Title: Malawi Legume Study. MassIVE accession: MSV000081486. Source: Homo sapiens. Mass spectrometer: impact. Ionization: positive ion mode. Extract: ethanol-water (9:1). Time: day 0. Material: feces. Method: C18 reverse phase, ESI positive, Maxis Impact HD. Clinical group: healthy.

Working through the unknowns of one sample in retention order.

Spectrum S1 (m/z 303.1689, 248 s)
strong (>30%): 303.169 [C17H23N2O3+ precursor]
medium (5-30%): 148.074 [C9H10NO+] 166.085 [C9H12NO2+] 180.102 [C10H14NO2+] 228.125 230.137 243.148 [C15H19N2O+ loss of C2H4O2] 244.156 273.154
weak (<5%): 215.117 [C13H15N2O+ loss of C4H8O2]
Call: Ion C17H23N2O3+, likely [M+H]+ of C17H22N2O3; structure open. This scan alone may not settle the call. Estimated probability 0.76.
Possible structures for C17H22N2O3 [M+H]+ (probability): CCC1=C(C)C(=O)NC1=Cc1[nH]c(C)c(CCC(=O)O)c1C (17%); CCC1=C(CC)C(=Cc2[nH]cc(CCC(=O)O)c2C)NC1=O (6%); CCC1=C(C)C(=O)NC1=Cc1cc(C)c(CCCC(=O)O)[nH]1 (5%); CCC1=C(C)C(=Cc2[nH]cc(CCC(=O)OC)c2C)NC1=O (4%); not listed (68%)

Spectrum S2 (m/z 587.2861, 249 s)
strong (>30%): 343.164 [C19H23N2O4+] 344.172 462.199 [C26H28N3O5+] 463.210 [C28H31O6+] 464.215 [C26H30N3O5+] 587.288 [C33H39N4O6+ precursor]
medium (5-30%): 331.167 [C23H23O2+] 346.189 [C22H24N3O+] 404.197 465.227
Call: Best ion formula, uncertain: C33H39N4O6+. Estimated probability 0.68.
Possible structures for C33H38N4O6 [M+H]+ (probability): Phycourobilin, C=CC1=C(C)C(CC2=NC(=Cc3[nH]c(CC4NC(=O)C(C)=C4C=C)c(C)c3CCC(=O)O)C(CCC(=O)O)=C2C)NC1=O (10%); C=CC1=C(C)C(Cc2[nH]c(C=c3[nH]c(=CC4=NC(=O)C(C)C4=CC)c(C)c3CCC(=O)O)c(CCC(=O)O)c2C)NC1=O (6%); not listed (84%)

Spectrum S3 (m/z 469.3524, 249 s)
strong (>30%): 397.310 [C27H41O2+ loss of H8O4] 415.321 [C27H43O3+ loss of 3 H2O] 433.331 [C27H45O4+ loss of 2 H2O]
medium (5-30%): 133.086 145.101 [C11H13+] 253.197 371.260 [C24H35O3+ loss of C3H14O3] 398.319 416.328 434.332
Call: Composition C27H49O6+; not identified further. This scan alone may not settle the call. Estimated probability 0.96.

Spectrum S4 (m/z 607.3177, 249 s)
strong (>30%): 148.074 [C9H10NO+] 166.085 [C9H12NO2+] 180.101 [C10H14NO2+] 291.169 [C16H23N2O3+] 607.311 [C33H43N4O7+ precursor]
medium (5-30%): 167.087 292.172 303.168 [C17H23N2O3+] 357.138 [C14H21N4O7+] 605.298
Call: Best ion formula, uncertain: C33H43N4O7+. Likely class: Tetrapyrroles and derivatives. Estimated probability 0.88.

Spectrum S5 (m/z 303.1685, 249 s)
strong (>30%): 243.147 [C15H19N2O+ loss of C2H4O2] 303.169 [C17H23N2O3+ precursor]
medium (5-30%): 124.076 [C7H10NO+] 148.075 [C9H10NO+] 166.086 [C9H12NO2+] 180.102 [C10H14NO2+] 215.115
weak (<5%): 228.121 230.140 244.148
Call: [M+H]+ of C17H22N2O3; a weak lead is CCC1=C(C)C(=O)NC1=Cc1[nH]c(C)c(CCC(=O)O)c1C or something close to it. Likely class: Tetrapyrroles and derivatives. Estimated probability 0.51.
Possible structures for C17H22N2O3 [M+H]+ (probability): CCC1=C(C)C(=O)NC1=Cc1[nH]c(C)c(CCC(=O)O)c1C (20%); CCC1=C(CC)C(=Cc2[nH]cc(CCC(=O)O)c2C)NC1=O (4%); CCC1=C(C)C(=O)NC1=Cc1cc(C)c(CCCC(=O)O)[nH]1 (3%); not listed (73%)

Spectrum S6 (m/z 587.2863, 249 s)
strong (>30%): 89.061 133.085 166.090 343.164 [C19H23N2O4+] 344.174 [C22H22N3O+] 462.202 463.210 [C28H31O6+] 464.214 [C26H30N3O5+] 587.289 [C33H39N4O6+ precursor]
medium (5-30%): 585.269
Call: Ion C33H39N4O6+, likely [M+H]+ of C33H38N4O6; structure open. Likely class: Tetrapyrroles and derivatives. This scan alone may not settle the call. Estimated probability 0.91.
Possible structures for C33H38N4O6 [M+H]+ (probability): C=CC1=C(C)C(Cc2[nH]c(C=c3[nH]c(=CC4=NC(=O)C(C)C4=CC)c(C)c3CCC(=O)O)c(CCC(=O)O)c2C)NC1=O (42%); not listed (58%)

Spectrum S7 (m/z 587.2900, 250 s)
strong (>30%): 89.062 102.068 124.081 133.085 177.111 221.138 343.164 [C19H23N2O4+] 587.291 [C33H39N4O6+ precursor]
medium (5-30%): 146.093 155.098
Call: Ion C33H39N4O6+, likely [M+H]+ of C33H38N4O6; structure open. Likely class: Tetrapyrroles and derivatives. This scan alone may not settle the call. Estimated probability 0.79.

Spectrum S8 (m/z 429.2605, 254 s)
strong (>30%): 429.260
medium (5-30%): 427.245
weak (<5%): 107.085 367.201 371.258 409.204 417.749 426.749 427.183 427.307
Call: Best ion formula, uncertain: C24H38NaO5+. This scan alone may not settle the call.

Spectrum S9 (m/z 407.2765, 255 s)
strong (>30%): 353.245 [C24H33O2+ loss of 3 H2O] 371.256 [C24H35O3+ loss of 2 H2O] 389.266 [C24H37O4+ loss of H2O]
medium (5-30%): 213.161 [C16H21+] 243.136 307.238 335.235 [C24H31O+ loss of H8O4] 354.249 390.269 407.277 [C24H39O5+ precursor]
Call: [M+H]+ of C24H38O5; best candidate, uncertain: 3-alpha-7-beta-12-keto, CC(CCC(=O)O)C1CCC2C3C(O)CC4CC(O)CCC4(C)C3CC(=O)C12C. Likely class: Steroids and steroid derivatives. Estimated probability 0.57.
Possible structures for C24H38O5 [M+H]+ (probability): 3-alpha-7-beta-12-keto, CC(CCC(=O)O)C1CCC2C3C(O)CC4CC(O)CCC4(C)C3CC(=O)C12C (57%); 3alpha,12beta-Dihydroxy-11-oxo-5beta-cholan-24-oic Acid, CC(CCC(=O)O)C1CCC2C3CCC4CC(O)CCC4(C)C3C(=O)C(O)C12C (5%); CC(CCC(=O)O)C1CC(=O)C2C3CCC4CC(O)CCC4(C)C3CC(O)C12C (4%); not listed (34%)

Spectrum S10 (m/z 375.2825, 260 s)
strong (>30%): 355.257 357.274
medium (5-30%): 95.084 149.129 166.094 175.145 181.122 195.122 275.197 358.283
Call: No formula scored well. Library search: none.

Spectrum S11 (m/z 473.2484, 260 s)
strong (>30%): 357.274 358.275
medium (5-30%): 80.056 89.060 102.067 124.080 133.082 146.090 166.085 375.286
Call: Fragments with one fitting formula: 89.060 C4H9O2+. Possible markers: 89.060 (polyethylene glycol unit). No formula scored well. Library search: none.

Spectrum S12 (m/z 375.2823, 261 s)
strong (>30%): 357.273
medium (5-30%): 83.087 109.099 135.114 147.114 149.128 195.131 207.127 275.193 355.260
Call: Fragments with one fitting formula: 149.128 C6H17N2O2+. No formula scored well. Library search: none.

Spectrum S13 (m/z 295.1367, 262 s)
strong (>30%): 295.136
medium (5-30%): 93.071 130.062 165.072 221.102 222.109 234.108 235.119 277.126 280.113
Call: Losses from the precursor: H2O to 277.126. No formula scored well. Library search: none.

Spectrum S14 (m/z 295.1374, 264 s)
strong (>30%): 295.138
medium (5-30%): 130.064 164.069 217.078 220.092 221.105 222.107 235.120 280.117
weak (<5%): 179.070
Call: No formula scored well. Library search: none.

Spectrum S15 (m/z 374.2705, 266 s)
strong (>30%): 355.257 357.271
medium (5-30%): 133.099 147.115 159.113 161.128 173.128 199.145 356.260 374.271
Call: Composition C23H36NO3+; not identified further. This scan alone may not settle the call. Much of the strong signal is not assigned to this ion.

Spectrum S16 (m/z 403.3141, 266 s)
strong (>30%): 385.303 [C21H41N2O4+ loss of H2O] 403.313 [C21H43N2O5+ precursor]
medium (5-30%): 129.089 145.099 161.130 239.175 253.189 349.283 [C21H37N2O2+ loss of 3 H2O] 367.291 386.306
Call: Best ion formula, uncertain: C21H43N2O5+. This scan alone may not settle the call. Estimated probability 0.70.

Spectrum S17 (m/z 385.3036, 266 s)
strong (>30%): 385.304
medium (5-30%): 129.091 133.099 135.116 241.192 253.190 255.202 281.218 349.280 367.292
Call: Losses from the precursor: H2O to 367.292, 2 H2O to 349.280. Fragments with one fitting formula: 135.116 C10H15+, 129.091 C7H13O2+. No formula scored well. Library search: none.

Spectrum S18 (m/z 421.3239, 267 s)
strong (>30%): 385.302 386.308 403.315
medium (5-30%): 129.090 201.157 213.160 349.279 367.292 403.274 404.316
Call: Losses from the precursor: 2 H2O to 385.302, 3 H2O to 367.292. No formula scored well. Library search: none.

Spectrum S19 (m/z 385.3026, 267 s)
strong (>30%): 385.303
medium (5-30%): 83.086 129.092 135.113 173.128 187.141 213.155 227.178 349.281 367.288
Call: Losses from the precursor: 2 H2O to 349.281. Fragments with one fitting formula: 129.092 C7H13O2+, 83.086 C6H11+. No formula scored well. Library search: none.

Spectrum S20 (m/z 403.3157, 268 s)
strong (>30%): 385.305 [C21H41N2O4+ loss of H2O] 403.314 [C21H43N2O5+ precursor]
medium (5-30%): 129.087 135.114 159.114 185.130 213.157 323.264 367.291 386.304
Call: Best ion formula, uncertain: C21H43N2O5+. This scan alone may not settle the call. Estimated probability 0.72.

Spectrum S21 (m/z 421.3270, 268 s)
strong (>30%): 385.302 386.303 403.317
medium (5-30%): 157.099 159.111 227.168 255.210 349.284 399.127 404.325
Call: Losses from the precursor: H2O to 403.317, 2 H2O to 385.302. No formula scored well. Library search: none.

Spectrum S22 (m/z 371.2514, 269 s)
strong (>30%): 371.251 [C19H35N2O5+ precursor]
medium (5-30%): 353.243 [C19H33N2O4+ loss of H2O]
weak (<5%): 95.087 145.101 [C11H13+] 147.114 159.115 [C12H15+] 171.111 [C8H15N2O2+] 197.122 335.228 354.241
Call: Best ion formula, uncertain: C19H35N2O5+. This scan alone may not settle the call. Estimated probability 0.70.

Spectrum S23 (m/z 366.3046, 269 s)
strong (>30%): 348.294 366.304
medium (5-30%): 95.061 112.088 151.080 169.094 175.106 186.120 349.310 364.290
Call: Losses from the precursor: H2O to 348.294. Fragments with one fitting formula: 95.061 C5H7N2+. No formula scored well. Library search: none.

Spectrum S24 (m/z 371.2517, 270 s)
strong (>30%): 371.252 [C19H35N2O5+ precursor]
medium (5-30%): 335.231 [C19H31N2O3+ loss of 2 H2O] 353.240 [C19H33N2O4+ loss of H2O] 354.244 355.257
weak (<5%): 159.113 [C7H15N2O2+] 211.144 [C11H19N2O2+] 245.149 [C11H21N2O4+] 247.164 [C11H23N2O4+] 261.180 [C12H25N2O4+]
Call: Best ion formula, uncertain: C19H35N2O5+. This scan alone may not settle the call. Estimated probability 0.70.

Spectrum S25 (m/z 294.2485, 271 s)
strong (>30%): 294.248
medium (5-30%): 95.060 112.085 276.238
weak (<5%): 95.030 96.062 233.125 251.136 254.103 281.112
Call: Losses from the precursor: H2O to 276.238. No formula scored well. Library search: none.

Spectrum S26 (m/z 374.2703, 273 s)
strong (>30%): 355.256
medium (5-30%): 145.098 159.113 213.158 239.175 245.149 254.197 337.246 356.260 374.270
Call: Best ion formula, uncertain: C23H36NO3+. This scan alone may not settle the call. Much of the strong signal is not assigned to this ion.

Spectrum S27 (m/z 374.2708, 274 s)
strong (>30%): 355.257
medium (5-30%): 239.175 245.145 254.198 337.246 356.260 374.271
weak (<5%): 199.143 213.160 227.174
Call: Best ion formula, uncertain: C23H36NO3+. This scan alone may not settle the call. Much of the strong signal is not assigned to this ion.

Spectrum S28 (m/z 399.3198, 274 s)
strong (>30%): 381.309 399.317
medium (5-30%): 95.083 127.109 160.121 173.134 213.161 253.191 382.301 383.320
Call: Losses from the precursor: H2O to 381.309. Formula candidates: C22H43N2O4+ (score 0.75, explains 30%). If right, neutral C22H42N2O4, [M+H]+. Assuming C22H43N2O4+: peaks explained: 381.309 C22H41N2O3+, 253.191 C14H25N2O2+. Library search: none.

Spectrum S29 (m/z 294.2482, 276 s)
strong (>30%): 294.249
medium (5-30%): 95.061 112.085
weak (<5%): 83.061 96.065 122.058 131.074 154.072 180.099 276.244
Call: Fragments with one fitting formula: 83.061 C4H7N2+. No formula scored well. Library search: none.

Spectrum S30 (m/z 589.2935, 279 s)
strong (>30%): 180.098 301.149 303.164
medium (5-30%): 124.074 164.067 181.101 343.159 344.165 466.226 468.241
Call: Best ion formula, uncertain: C33H39N4O6+. The selected precursor is its M+2 isotope peak. Estimated probability 0.60.
